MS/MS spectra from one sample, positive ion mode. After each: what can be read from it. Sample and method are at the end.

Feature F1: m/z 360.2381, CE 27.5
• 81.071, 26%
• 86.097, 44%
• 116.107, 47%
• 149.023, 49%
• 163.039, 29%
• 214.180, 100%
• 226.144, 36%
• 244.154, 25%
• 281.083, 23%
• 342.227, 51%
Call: Likely formula C18H33NO6 ([M+H]+, ion C18H34NO6+).

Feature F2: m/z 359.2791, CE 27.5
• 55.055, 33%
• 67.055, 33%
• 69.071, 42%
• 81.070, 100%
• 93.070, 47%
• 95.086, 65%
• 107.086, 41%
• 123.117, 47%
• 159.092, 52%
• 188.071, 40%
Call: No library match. No formula scored well. By mass alone: 159.092 C10H11N2+, 123.117 C9H15+, 107.086 C8H11+, 95.086 C7H11+, 93.070 C7H9+. Possible markers: 159.092 (tryptophan immonium).

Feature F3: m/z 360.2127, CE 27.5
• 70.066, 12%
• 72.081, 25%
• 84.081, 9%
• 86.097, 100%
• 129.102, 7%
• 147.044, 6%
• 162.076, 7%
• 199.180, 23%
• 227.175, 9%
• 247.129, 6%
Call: Likely formula C16H29N3O6 ([M+H]+, ion C16H30N3O6+).
Ranked candidates for C16H29N3O6 [M+H]+: Ile-Ile-Asp, CCC(C)C(N)C(=O)NC(C(=O)NC(CC(=O)O)C(=O)O)C(C)CC 0.11; Ile-Leu-Asp, CCC(C)C(N)C(=O)NC(CC(C)C)C(=O)NC(CC(=O)O)C(=O)O 0.09; Leu-Ile-Asp, CCC(C)C(NC(=O)C(N)CC(C)C)C(=O)NC(CC(=O)O)C(=O)O 0.08; Leu-Leu-Asp, CC(C)CC(N)C(=O)NC(CC(C)C)C(=O)NC(CC(=O)O)C(=O)O 0.06; not listed 0.66

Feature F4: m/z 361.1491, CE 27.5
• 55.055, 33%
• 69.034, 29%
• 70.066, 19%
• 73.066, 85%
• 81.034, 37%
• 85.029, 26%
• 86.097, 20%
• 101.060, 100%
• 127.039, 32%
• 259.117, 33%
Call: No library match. No formula scored well. By mass alone: 127.039 C6H7O3+, 101.060 C5H9O2+, 86.097 C5H12N+, 85.029 C4H5O2+. Possible markers: 86.097 (leucine or isoleucine immonium).

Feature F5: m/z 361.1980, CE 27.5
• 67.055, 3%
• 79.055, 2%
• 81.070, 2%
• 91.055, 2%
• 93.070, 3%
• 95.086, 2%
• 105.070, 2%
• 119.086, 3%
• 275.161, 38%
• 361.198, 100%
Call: [M+Na]+ of C19H30O5; best candidate, uncertain: Lapiferine, CC=CC(=O)OC1CC2OC2C(O)C2(C)CCC(O)(C(C)C)C12C.
Ranked candidates for C19H30O5 [M+Na]+: Lapiferine, CC=CC(=O)OC1CC2OC2C(O)C2(C)CCC(O)(C(C)C)C12C 0.62; not listed 0.38

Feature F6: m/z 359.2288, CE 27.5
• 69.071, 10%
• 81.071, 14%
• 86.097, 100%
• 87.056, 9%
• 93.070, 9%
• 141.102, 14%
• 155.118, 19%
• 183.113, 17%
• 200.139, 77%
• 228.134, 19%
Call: Tentatively Asn-Leu-Ile, CCC(C)C(NC(=O)C(CC(C)C)NC(=O)C(N)CC(N)=O)C(=O)O or a related isomer (C16H30N4O5, [M+H]+). Class: Polypeptides.
Ranked candidates for C16H30N4O5 [M+H]+: Asn-Ile-Ile, CCC(C)C(NC(=O)C(NC(=O)C(N)CC(N)=O)C(C)CC)C(=O)O 0.10; Asn-Ile-Leu, CCC(C)C(NC(=O)C(N)CC(N)=O)C(=O)NC(CC(C)C)C(=O)O 0.04; Asn-Leu-Ile, CCC(C)C(NC(=O)C(CC(C)C)NC(=O)C(N)CC(N)=O)C(=O)O 0.04; not listed 0.82

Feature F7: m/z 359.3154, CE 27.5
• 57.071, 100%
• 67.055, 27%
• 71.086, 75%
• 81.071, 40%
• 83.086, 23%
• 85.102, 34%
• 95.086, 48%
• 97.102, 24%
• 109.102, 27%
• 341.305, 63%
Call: Likely the lipid MG 18:0 (C21H42O4, [M+H]+).

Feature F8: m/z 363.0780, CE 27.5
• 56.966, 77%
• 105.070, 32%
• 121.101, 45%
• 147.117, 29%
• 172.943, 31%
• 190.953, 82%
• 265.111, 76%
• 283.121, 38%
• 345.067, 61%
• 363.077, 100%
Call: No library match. No formula scored well. Precursor loses H2O to 345.067, SO3 to 283.121. By mass alone: 147.117 C11H15+, 121.101 C9H13+, 105.070 C8H9+.

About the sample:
Organism listed for the study: Vachellia farnesiana
Instrument: Q Exactive
Title: Reference metabolome of Vachellia farnesiana, several tissues, redundant spectra removed
